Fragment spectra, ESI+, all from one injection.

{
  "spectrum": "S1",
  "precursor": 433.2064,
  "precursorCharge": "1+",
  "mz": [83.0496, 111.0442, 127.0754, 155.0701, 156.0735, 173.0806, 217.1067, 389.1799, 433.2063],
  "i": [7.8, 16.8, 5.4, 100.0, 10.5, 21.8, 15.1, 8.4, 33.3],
  "ion": ["C5H7O+", "C6H7O2+", "C7H11O2+", "", "", "", "C10H17O5+", "C18H29O9+ (C2H4O lost)", "precursor"]
}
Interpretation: [M+H]+ of C20H32O10; best candidate, uncertain: 1,4,7,14,17,20-hexaoxacyclohexacosane-8,13,21,26-tetrone, O=C1CCCCC(=O)OCCOCCOC(=O)CCCCC(=O)OCCOCCO1. Likely class: Carboxylic acids and derivatives. It comes off at 2 s.
Possible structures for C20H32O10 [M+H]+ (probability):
- 1,4,7,14,17,20-hexaoxacyclohexacosane-8,13,21,26-tetrone, O=C1CCCCC(=O)OCCOCCOC(=O)CCCCC(=O)OCCOCCO1 (0.67)
- not listed (0.33)

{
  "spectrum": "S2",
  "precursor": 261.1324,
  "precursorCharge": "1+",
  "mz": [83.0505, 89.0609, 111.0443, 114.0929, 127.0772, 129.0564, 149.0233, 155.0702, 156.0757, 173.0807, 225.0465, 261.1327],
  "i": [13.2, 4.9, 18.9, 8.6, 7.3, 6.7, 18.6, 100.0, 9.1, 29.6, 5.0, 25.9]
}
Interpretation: Reads as magnesium adduct ion (MgC12H19N3O2+). It comes off at 3 s.

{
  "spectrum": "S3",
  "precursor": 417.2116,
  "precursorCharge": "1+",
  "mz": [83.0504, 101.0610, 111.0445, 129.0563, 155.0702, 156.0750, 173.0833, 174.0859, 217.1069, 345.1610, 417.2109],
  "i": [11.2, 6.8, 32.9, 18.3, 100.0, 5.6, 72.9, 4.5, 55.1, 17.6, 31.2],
  "ion": ["C5H7O+", "C5H9O2+", "C6H7O2+", "C6H9O3+", "", "", "", "", "C10H17O5+", "", "precursor"]
}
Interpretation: Ion C20H33O9+, likely [M+H]+ of C20H32O9; structure open. It comes off at 3 s.
Possible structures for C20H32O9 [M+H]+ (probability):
- O=C1CCCCC(=O)OCCOCCOC(=O)CCCCC(=O)OCCCCO1 (in silico) (0.12)
- CC1CCOC(=O)CCCCC(=O)OCCOCCOC(=O)CCCCC(=O)O1 (in silico) (0.03)
- not listed (0.85)

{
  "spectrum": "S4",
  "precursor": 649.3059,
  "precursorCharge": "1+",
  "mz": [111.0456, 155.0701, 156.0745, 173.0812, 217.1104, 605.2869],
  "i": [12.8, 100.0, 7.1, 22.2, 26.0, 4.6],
  "ion": ["C6H7O2+", "", "", "", "", "C28H45O14+ (C2H4O lost)"]
}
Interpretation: Tentative composition C30H49O15+. It comes off at 4 s.
Possible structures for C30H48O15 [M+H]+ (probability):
- O=C1CCCCC(=O)OCCOCCOC(=O)CCCCC(=O)OCCOCCOC(=O)CCCCC(=O)OCCOCCO1 (in silico) (0.22)
- not listed (0.78)

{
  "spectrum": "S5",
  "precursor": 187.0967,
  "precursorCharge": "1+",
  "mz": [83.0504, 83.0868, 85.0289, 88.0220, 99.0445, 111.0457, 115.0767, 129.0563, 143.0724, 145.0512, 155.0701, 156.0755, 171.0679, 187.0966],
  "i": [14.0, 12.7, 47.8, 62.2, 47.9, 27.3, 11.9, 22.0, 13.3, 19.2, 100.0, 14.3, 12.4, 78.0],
  "ion": ["C5H7O+", "C6H11+", "C4H5O2+", "", "C5H7O2+ (C4H8O2 lost)", "C6H7O2+ (C3H8O2 lost)", "C6H11O2+ (C3H4O2 lost)", "C6H9O3+ (C3H6O lost)", "C7H11O3+ (C2H4O lost)", "C6H9O4+ (C3H6 lost)", "", "", "", "precursor"]
}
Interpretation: Ion C9H15O4+, likely [M+H]+ of C9H14O4; structure open. It comes off at 4 s.
Possible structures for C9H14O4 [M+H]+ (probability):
- 4-(1-methoxyethoxy)-2,5-dimethylfuran-3-one, COC(C)OC1=C(C)OC(C)C1=O (0.16)
- not listed (0.84)

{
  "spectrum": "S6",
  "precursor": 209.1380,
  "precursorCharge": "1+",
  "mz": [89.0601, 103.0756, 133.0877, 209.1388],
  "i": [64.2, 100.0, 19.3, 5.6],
  "ion": ["C4H9O2+", "C5H11O2+", "", "precursor"]
}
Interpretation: [M+H]+ of C9H20O5, probably COCCOCCOCCOCCO. Likely class: Organooxygen compounds. It comes off at 5 s.
Possible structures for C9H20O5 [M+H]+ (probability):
- COCCOCCOCCOCCO (0.71)
- not listed (0.29)

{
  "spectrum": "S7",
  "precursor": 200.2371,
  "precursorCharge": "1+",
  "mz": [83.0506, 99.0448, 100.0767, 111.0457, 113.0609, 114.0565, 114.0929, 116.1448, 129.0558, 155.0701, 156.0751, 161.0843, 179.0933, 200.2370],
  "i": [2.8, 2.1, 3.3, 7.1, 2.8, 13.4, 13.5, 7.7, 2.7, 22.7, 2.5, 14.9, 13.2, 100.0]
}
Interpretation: Tentative composition C13H30N+. A better scan would help confirm this. It comes off at 5 s.

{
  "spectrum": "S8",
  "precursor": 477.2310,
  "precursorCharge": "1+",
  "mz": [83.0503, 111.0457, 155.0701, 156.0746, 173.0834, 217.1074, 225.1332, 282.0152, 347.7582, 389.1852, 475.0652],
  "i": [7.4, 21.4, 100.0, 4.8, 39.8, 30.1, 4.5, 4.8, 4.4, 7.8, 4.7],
  "ion": ["C5H7O+", "C6H7O2+", "", "", "", "C10H17O5+", "C9H21O6+", "", "", "C18H29O9+ (C4H8O2 lost)", ""]
}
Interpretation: Ion C22H37O11+, likely [M+H]+ of C22H36O11; structure open. It comes off at 6 s.
Possible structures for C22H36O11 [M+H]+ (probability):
- O=C1CCCCC(=O)OCCOCCOC(=O)CCCCC(=O)OCCOCCOCCO1 (in silico) (0.20)
- not listed (0.80)

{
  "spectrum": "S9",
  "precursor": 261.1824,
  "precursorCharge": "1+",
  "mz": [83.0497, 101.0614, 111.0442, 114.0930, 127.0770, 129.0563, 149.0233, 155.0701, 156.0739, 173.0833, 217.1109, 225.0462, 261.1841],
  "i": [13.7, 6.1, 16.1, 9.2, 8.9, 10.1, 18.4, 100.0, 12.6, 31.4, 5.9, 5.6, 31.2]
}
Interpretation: Tentative composition C12H25N2O4+. A better scan would help confirm this. Much of the strong signal is not assigned to this ion. It comes off at 8 s.

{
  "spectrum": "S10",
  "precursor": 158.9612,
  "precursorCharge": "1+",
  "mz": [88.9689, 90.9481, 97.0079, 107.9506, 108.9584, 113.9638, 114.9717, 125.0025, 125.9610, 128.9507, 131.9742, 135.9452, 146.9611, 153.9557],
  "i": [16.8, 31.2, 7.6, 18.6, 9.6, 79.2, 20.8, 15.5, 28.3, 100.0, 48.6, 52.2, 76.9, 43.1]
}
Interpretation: Likely inorganic or metal-containing ion. It comes off at 12 s.

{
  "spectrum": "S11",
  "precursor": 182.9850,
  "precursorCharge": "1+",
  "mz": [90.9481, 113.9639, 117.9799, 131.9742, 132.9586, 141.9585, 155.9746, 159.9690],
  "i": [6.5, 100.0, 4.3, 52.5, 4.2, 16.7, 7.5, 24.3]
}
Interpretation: Likely inorganic or metal-containing ion. It comes off at 12 s.

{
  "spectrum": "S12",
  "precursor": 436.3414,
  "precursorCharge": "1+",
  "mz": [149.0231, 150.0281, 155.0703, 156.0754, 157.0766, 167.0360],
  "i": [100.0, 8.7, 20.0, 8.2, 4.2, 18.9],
  "ion": ["C8H5O3+", "", "", "", "", "C8H7O4+"]
}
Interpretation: Tentative composition C26H46NO4+. A better scan would help confirm this. It comes off at 12 s.

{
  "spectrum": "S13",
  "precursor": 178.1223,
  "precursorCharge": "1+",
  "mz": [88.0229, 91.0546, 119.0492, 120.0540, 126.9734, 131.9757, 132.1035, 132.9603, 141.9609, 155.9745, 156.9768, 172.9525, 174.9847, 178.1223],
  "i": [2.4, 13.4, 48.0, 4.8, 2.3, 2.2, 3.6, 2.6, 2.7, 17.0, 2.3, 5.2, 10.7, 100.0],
  "ion": ["", "C7H7+ (C4H9NO lost)", "C8H7O+ (C3H9N lost)", "", "", "", "", "", "", "", "", "", "", "precursor"]
}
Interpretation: Tentative composition C11H16NO+. It comes off at 12 s.

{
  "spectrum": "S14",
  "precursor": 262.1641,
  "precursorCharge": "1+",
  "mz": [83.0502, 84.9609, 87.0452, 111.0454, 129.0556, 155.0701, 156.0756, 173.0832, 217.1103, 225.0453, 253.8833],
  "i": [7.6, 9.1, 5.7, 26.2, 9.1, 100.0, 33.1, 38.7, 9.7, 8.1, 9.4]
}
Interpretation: Tentative composition C12H24NO5+. A better scan would help confirm this. Much of the strong signal is not assigned to this ion. It comes off at 13 s.

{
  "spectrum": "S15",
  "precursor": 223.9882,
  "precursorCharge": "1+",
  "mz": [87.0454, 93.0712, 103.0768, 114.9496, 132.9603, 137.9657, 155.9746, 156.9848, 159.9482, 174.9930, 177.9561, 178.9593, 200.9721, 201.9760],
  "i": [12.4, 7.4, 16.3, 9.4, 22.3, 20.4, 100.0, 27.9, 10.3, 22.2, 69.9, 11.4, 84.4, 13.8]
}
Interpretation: Likely inorganic or metal-containing ion. It comes off at 13 s.

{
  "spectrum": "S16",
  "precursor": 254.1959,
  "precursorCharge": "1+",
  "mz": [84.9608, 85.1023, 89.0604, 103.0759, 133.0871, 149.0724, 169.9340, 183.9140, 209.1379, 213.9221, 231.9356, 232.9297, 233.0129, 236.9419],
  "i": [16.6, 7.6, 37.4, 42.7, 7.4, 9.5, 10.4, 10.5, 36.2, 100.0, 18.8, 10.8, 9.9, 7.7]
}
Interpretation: Tentative composition C11H28NO5+. Much of the strong signal is not assigned to this ion. It comes off at 14 s.

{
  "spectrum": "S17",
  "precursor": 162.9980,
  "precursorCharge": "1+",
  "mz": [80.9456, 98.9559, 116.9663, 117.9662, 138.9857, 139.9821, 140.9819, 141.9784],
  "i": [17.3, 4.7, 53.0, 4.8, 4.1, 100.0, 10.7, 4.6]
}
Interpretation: Likely inorganic or metal-containing ion. It comes off at 15 s.

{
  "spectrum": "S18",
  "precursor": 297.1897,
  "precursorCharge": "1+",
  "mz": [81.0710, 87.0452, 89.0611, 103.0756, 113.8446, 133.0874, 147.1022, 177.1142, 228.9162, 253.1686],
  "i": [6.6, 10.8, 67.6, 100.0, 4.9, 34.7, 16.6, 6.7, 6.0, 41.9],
  "ion": ["C6H9+", "C4H7O2+", "C4H9O2+", "C5H11O2+", "", "", "C7H15O3+", "C8H17O4+", "", ""]
}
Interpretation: Tentative composition C13H29O7+. A better scan would help confirm this. It comes off at 15 s.
Possible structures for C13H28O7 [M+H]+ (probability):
- hexaethylene glycol monomethyl ether, COCCOCCOCCOCCOCCOCCO (0.25)
- not listed (0.75)

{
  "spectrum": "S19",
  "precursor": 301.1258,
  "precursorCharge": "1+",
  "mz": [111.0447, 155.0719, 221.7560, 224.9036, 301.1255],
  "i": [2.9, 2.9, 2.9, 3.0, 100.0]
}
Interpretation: Tentative composition C12H22NaO7+. A better scan would help confirm this. It comes off at 16 s.

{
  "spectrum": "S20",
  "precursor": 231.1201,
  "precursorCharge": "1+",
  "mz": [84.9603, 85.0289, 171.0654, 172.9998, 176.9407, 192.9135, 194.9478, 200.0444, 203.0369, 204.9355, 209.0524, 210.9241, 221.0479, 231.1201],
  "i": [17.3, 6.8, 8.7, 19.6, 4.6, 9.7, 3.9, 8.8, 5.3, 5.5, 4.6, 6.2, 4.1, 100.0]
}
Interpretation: Tentative composition C9H20NaO5+. A better scan would help confirm this. It comes off at 16 s.

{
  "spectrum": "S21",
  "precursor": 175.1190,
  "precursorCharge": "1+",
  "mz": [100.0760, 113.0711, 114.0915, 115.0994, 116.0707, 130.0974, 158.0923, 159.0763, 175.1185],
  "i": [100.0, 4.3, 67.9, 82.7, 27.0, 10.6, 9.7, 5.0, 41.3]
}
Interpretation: [M+H]+ of C6H14N4O2; best candidate, uncertain: Arginine, NC(N)=NCCCC(N)C(=O)O. It comes off at 18 s.

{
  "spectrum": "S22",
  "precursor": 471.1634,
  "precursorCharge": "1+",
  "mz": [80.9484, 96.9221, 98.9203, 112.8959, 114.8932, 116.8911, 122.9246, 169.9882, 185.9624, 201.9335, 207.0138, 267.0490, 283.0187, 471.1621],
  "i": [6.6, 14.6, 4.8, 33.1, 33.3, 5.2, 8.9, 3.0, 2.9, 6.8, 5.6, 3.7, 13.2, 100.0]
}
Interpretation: Ion formula C20H32KO10+; adduct and structure open. Another ion of the same compound would help confirm this. It comes off at 18 s.

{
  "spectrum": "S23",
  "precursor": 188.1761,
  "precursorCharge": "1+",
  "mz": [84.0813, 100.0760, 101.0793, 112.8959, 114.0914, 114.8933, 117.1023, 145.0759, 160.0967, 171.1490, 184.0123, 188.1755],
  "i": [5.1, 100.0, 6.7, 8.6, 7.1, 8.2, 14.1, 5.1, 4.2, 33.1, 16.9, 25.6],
  "ion": ["C5H10N+", "C5H10NO+ (C4H12N2 lost)", "", "", "C6H12NO+ (C3H10N2 lost)", "", "C5H13N2O+ (C4H9N lost)", "", "", "C9H19N2O+ (NH3 lost)", "", "precursor"]
}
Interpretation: [M+H]+ of C9H21N3O; a weak lead is N1-Acetylspermidine, CC(=O)NCCCNCCCCN or something close to it. Likely class: Carboximidic acids and derivatives. It comes off at 18 s.
Possible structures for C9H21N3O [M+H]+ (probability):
- N1-Acetylspermidine, CC(=O)NCCCNCCCCN (0.19)
- not listed (0.81)

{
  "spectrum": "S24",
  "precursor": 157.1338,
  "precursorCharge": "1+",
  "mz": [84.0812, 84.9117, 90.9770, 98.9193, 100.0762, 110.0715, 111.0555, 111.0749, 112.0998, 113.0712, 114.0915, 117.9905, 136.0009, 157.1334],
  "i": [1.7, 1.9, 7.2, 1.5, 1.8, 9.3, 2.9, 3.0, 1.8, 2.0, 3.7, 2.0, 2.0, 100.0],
  "ion": ["C5H10N+ (C3H7NO lost)", "", "", "", "C5H10NO+ (C3H7N lost)", "", "", "", "", "C5H9N2O+ (C3H8 lost)", "C6H12NO+ (C2H5N lost)", "", "", "precursor"]
}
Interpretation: Ion C8H17N2O+, likely [M+H]+ of C8H16N2O; structure open. It comes off at 19 s.

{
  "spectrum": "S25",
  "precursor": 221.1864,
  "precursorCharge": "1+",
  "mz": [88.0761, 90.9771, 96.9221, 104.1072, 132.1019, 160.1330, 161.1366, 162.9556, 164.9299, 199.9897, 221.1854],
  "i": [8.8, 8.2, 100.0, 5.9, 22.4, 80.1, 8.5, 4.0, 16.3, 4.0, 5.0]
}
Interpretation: Ion C10H25N2O3+, likely [M+H]+ of C10H24N2O3; structure open. Much of the strong signal is not assigned to this ion. It comes off at 19 s.

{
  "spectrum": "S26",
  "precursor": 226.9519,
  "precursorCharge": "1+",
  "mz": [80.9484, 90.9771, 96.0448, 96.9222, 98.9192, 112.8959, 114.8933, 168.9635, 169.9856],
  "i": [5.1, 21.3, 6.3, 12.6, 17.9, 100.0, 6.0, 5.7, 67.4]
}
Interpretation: Likely inorganic or metal-containing ion. It comes off at 19 s.

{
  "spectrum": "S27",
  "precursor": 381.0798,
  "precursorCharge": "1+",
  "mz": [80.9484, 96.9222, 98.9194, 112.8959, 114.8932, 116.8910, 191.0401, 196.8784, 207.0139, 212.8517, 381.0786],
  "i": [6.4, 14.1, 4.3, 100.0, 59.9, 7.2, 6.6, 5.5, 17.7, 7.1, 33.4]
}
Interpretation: Likely inorganic or metal-containing ion. It comes off at 19 s.

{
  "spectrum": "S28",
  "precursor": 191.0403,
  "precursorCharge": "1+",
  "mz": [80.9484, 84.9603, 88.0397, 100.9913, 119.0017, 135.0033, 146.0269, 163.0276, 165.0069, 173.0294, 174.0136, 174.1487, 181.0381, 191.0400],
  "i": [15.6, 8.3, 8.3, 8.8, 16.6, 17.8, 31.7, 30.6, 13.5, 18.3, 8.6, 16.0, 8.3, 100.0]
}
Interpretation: Reads as calcium adduct ion (CaC6H15O2S+). It comes off at 21 s.

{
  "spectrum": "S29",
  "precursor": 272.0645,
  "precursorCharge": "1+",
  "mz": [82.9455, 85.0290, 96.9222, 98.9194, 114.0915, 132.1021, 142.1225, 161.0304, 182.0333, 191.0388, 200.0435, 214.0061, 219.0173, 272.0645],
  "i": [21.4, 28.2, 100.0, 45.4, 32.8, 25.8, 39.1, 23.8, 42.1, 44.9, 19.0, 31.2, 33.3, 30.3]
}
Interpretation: Tentative composition C11H11N3NaO4+. Another ion of the same compound would help confirm this. Much of the strong signal is not assigned to this ion. It comes off at 22 s.

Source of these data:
Source: Homo sapiens
Mass spectrometer: Q Exactive
Preparation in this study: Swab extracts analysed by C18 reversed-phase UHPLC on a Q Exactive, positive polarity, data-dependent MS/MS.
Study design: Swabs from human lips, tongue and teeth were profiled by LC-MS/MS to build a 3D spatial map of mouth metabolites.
Method: C18 RP-UHPLC, Q Exactive, positive mode
Material: mouth swab
Dataset: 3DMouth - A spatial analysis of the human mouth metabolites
Keywords: Human, Swab, Mouth, Teeth
